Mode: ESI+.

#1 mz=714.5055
dominant [above 50% of base peak] | 577.5188 [C37H69O4+]
major [15-50%] | 578.5246; 573.4836
minor [4-15%] | 575.5035 [C37H67O4+]; 282.2791 [C18H36NO+]; 711.4300; 694.6732; 574.4915; 265.2504; 695.6713; 300.2893 [C18H38NO2+]; 239.2390; 712.4316; 235.0707; 308.2945 [C20H38NO+]
Call: C39H73NO8P+; most likely C39H72NO8P as [M+H]+. No structure assigned. It comes off at 10.9 min.

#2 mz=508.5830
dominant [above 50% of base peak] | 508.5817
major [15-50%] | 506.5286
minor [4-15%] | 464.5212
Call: The ion is C35H74N+. A better scan would help confirm this. It comes off at 10.9 min.

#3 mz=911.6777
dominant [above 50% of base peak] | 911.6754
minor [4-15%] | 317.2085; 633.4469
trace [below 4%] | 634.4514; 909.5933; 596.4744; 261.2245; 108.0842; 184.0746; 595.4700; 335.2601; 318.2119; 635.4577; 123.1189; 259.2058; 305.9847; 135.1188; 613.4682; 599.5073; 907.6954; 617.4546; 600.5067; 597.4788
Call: Best ion formula, uncertain: C57H92NaO7+. Another ion of the same compound would help confirm this. It comes off at 10.9 min.

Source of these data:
Acquired on: maXis
Sample: run type: blank; method: C18 RP-UHPLC, positive mode, maXis Impact
Study: GFOP - Food - Plate11 grain nut
Keywords: Global FoodOmics, GFOP, food, grain, nut, metabolome
